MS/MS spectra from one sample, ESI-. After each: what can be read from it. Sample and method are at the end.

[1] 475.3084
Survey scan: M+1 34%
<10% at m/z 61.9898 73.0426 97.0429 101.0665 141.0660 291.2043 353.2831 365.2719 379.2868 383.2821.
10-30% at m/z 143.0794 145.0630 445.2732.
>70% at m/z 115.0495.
By mass alone: 97.0429 C4H5N2O-, 73.0426 C2H5N2O-. RT = 2.8 min

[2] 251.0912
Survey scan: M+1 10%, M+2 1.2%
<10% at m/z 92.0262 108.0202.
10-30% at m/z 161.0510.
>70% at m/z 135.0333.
Formula candidates: C7H16N4O4P- (score 0.14, explains 100%). RT = 2.8 min

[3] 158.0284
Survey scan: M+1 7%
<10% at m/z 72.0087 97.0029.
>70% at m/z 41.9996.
Formula candidates: C6H8NO2S- (score 0.73, explains 57%). The first would be C6H9NO2S as [M-H]-. If C6H8NO2S-: peaks explained: 72.0087 C2H2NO2-, 41.9996 CNO-. RT = 2.8 min

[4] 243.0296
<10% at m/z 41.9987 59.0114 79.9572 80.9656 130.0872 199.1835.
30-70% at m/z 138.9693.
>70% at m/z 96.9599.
Likely inorganic or metal-containing ion. Estimated probability 0.80. RT = 2.9 min

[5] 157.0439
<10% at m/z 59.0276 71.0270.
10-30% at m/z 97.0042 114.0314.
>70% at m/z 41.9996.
Formula candidates: C6H9N2OS- (score 0.35, explains 54%). RT = 2.9 min

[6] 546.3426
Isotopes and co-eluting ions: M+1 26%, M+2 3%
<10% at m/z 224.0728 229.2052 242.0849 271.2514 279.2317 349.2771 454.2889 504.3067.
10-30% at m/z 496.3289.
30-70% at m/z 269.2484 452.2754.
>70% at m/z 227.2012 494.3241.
Formula candidates: C28H52NO7S- (score 0.16, explains 90%). RT = 2.9 min

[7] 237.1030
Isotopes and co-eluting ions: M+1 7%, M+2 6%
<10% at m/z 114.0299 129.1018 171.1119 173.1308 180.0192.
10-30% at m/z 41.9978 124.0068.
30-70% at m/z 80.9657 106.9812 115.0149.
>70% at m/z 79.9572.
Formula candidates: C7H17N4O3S- (score 0.08, explains 72%). RT = 2.9 min

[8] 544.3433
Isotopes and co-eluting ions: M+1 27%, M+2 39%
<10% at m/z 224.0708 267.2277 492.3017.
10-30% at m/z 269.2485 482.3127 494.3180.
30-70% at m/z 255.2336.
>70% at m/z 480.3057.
Formula candidates: C28H51NO7P- (score 0.17, explains 97%). RT = 2.9 min

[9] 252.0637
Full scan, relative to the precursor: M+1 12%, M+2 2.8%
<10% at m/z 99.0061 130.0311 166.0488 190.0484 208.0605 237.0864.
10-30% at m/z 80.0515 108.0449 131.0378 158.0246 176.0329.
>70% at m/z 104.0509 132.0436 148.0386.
Formula candidates: C8H15NO6P- (score 0.74, explains 85%); C10H10N3O5- (score 0.10, explains 85%). The first would be C8H16NO6P as [M-H]-. If C8H15NO6P-: peaks explained: 176.0329 C2H11NO6P-, 158.0246 C2H9NO5P-, 108.0449 C6H6NO-, 104.0509 C7H6N-, 80.0515 C5H6N-. RT = 2.9 min

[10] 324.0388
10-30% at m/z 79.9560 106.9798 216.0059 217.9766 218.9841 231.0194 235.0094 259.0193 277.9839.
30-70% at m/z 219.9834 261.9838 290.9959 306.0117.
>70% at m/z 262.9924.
Not annotated. RT = 2.9 min

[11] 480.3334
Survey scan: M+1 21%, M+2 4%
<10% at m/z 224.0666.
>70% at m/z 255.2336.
Formula candidates: C27H46NO6- (score 0.45, explains 87%). RT = 2.9 min

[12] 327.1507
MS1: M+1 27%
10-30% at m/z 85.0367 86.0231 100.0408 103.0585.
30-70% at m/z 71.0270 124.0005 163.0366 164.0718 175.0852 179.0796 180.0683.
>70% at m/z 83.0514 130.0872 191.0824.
By mass alone: 71.0270 C2H3N2O-. RT = 2.9 min

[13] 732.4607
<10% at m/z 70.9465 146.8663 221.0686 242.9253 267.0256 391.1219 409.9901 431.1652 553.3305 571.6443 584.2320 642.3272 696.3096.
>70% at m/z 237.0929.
Formula candidates: C41H67NO8P- (score 0.11, explains 36%). RT = 3.0 min

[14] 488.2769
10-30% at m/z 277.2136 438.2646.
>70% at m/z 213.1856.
Formula candidates: C24H43NO7P- (score 0.63, explains 100%). The first would be C24H44NO7P as [M-H]-. If C24H43NO7P-: fragments: 438.2646 C20H41NO7P-, 213.1856 C13H25O2-. RT = 3.0 min

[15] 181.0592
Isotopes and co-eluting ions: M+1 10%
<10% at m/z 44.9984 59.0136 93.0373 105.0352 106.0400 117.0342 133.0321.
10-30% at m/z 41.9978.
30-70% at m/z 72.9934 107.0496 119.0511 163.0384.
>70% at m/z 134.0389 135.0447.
By mass alone: 72.9934 C2HO3-, 59.0136 C2H3O2-. RT = 3.0 min

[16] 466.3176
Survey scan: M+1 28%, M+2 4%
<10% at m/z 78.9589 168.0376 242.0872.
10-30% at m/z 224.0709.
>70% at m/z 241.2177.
Formula candidates: C23H48NO6S- (score 0.23, explains 60%). RT = 3.0 min

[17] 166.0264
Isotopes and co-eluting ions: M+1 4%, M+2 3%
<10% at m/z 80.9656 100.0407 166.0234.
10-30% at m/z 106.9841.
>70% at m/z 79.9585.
Likely inorganic or metal-containing ion. Estimated probability 0.80. RT = 3.0 min

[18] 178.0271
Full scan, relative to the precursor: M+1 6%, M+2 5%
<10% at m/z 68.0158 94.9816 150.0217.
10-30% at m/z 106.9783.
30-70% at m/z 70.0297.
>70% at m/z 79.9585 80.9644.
Likely inorganic or metal-containing ion. Estimated probability 0.80. RT = 3.0 min

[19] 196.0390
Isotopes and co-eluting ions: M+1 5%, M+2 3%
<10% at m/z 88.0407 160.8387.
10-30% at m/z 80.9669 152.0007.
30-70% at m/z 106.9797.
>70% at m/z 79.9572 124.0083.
Formula candidates: C4H10N3O4S- (score 0.62, explains 69%). The first would be C4H11N3O4S as [M-H]-. If C4H10N3O4S-: fragment formulas: 124.0083 C2H6NO3S-, 88.0407 C3H6NO2-, 80.9669 HO3S-. RT = 3.0 min

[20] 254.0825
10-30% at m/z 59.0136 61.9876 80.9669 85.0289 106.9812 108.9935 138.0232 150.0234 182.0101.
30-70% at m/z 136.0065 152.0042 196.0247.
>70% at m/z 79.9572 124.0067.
By mass alone: 59.0136 C2H3O2-. RT = 3.0 min

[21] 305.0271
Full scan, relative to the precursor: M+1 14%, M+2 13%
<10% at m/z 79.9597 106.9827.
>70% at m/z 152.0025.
Formula candidates: C10H13N2O5S2- (score 0.17, explains 82%). RT = 3.0 min

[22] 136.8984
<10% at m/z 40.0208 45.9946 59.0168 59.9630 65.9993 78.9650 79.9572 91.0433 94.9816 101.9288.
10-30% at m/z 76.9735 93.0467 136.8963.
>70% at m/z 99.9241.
No confident match or formula. RT = 3.0 min

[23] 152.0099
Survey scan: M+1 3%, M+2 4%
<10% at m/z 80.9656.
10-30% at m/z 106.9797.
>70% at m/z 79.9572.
Likely inorganic or metal-containing ion. Estimated probability 0.80. RT = 3.0 min

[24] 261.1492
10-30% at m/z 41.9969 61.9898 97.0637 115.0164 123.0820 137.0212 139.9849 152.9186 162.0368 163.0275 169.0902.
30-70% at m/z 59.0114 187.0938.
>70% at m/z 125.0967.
Tentative composition C16H21O3-. Some main peaks are unassigned, so the spectrum may be mixed. RT = 3.0 min

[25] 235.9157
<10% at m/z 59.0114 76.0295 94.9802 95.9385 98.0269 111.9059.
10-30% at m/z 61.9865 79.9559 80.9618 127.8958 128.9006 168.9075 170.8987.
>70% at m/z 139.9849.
No confident match or formula. RT = 3.0 min

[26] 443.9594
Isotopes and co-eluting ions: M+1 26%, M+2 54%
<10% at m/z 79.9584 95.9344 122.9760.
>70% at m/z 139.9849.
Formula candidates: C16H11ClNO8S2- (score 0.12, explains 63%). RT = 3.1 min

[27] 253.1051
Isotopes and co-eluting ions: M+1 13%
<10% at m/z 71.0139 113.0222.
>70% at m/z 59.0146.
By mass alone: 59.0146 C2H3O2-. RT = 3.1 min

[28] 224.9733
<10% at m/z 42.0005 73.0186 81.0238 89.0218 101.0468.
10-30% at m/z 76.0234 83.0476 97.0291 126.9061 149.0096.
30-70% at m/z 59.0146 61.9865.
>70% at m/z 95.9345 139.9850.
By mass alone: 59.0146 C2H3O2-. The spectrum may be mixed. RT = 3.1 min

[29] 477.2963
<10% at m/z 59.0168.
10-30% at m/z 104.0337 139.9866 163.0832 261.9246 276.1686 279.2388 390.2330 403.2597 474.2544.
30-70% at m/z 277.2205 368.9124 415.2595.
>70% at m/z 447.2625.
Not annotated. RT = 3.1 min

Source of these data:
Sample origin: Haliotis discus hannai
MS platform: ABI Sciex 5600 TripleTOF
Sample metadata: method: negative ion mode, HILIC; treatment: 31 °C acute heat for 3 hours; acclimation: 30 °C for 62 days; material: hepatopancreas; heat exposure: group H exposure to 31°C for 3hours; chromatography: HILIC; Acquity UPLC BEH Amide (100 x 2.1mm, 1.7µm)
Project: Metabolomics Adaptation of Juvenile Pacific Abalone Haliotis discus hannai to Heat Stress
